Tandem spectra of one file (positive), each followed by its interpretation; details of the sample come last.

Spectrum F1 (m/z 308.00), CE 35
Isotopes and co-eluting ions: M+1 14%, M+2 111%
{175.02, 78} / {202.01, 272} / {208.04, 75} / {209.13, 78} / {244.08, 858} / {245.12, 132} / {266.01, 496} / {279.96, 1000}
Reads as inorganic or metal-containing ion. A better scan would help confirm this. Elutes at 1.5 min.

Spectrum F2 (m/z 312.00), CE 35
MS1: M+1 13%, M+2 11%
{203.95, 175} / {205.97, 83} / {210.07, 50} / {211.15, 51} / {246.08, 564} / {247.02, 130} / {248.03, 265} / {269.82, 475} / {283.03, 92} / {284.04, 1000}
Reads as inorganic or metal-containing ion. A better scan would help confirm this. Elutes at 1.5 min.

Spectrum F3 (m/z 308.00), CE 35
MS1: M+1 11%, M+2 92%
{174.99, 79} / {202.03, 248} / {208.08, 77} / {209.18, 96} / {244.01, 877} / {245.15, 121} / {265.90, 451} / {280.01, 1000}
Reads as inorganic or metal-containing ion. A better scan would help confirm this. Elutes at 1.5 min.

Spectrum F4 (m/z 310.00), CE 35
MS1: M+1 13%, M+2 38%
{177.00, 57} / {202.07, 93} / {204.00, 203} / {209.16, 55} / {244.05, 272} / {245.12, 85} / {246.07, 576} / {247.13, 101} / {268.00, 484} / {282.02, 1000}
Reads as inorganic or metal-containing ion. A better scan would help confirm this. Elutes at 1.5 min.

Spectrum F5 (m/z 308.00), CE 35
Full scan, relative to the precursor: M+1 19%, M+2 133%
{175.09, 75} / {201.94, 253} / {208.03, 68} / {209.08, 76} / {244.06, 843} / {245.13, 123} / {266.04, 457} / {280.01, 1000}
Reads as inorganic or metal-containing ion. A better scan would help confirm this. Elutes at 1.6 min.

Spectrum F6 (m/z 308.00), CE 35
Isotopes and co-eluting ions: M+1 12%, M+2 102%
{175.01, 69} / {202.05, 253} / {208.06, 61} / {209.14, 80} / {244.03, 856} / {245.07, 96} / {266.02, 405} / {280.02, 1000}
Reads as inorganic or metal-containing ion. A better scan would help confirm this. Elutes at 1.5 min.

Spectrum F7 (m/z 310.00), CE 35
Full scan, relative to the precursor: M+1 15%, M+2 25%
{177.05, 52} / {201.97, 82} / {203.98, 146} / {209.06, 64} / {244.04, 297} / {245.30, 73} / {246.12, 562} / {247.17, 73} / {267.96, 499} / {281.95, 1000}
Reads as inorganic or metal-containing ion. A better scan would help confirm this. Elutes at 1.6 min.

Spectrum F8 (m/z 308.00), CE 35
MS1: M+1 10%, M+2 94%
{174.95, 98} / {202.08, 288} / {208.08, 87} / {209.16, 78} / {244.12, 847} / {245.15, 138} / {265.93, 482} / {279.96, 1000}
Reads as inorganic or metal-containing ion. A better scan would help confirm this. Elutes at 1.5 min.

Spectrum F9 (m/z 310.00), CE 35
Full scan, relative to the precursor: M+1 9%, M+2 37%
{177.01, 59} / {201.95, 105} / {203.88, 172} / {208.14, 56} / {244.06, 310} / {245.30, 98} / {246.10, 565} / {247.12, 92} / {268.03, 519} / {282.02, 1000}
Reads as inorganic or metal-containing ion. A better scan would help confirm this. Elutes at 1.5 min.

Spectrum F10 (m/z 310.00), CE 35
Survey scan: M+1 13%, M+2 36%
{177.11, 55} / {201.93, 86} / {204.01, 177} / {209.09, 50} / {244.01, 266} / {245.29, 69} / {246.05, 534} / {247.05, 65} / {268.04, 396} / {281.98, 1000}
Reads as inorganic or metal-containing ion. A better scan would help confirm this. Elutes at 1.5 min.

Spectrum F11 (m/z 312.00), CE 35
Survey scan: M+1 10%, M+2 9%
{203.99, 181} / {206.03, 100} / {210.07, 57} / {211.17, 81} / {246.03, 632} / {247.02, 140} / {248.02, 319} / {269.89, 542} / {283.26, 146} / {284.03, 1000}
Reads as inorganic or metal-containing ion. A better scan would help confirm this. Elutes at 1.5 min.

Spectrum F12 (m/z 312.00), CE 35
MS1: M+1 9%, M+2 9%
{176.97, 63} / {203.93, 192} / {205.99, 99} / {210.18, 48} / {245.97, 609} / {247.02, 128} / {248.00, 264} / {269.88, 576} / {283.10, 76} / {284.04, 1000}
Reads as inorganic or metal-containing ion. A better scan would help confirm this. Elutes at 1.4 min.

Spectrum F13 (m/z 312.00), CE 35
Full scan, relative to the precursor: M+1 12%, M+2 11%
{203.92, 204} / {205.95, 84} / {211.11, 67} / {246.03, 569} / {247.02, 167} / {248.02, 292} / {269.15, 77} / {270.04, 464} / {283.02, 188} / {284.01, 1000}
Reads as inorganic or metal-containing ion. A better scan would help confirm this. Elutes at 1.5 min.

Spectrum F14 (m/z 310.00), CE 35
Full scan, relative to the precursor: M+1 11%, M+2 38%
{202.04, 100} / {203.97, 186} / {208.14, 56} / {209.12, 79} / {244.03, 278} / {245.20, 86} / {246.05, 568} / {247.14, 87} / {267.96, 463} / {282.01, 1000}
Reads as inorganic or metal-containing ion. A better scan would help confirm this. Elutes at 1.5 min.

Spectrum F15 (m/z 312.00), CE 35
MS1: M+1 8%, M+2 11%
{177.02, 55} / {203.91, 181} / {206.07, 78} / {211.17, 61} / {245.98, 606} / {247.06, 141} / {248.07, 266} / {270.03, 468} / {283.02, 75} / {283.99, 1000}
Reads as inorganic or metal-containing ion. A better scan would help confirm this. Elutes at 1.5 min.

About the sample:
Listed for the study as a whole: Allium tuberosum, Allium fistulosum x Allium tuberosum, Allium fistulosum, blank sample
Mass spectrometer: LTQ-FT (Thermo Fisher Scientific)
Run details: organism: Allium tuberosum; tissue: leaf; cultivar: Kinumidori
Data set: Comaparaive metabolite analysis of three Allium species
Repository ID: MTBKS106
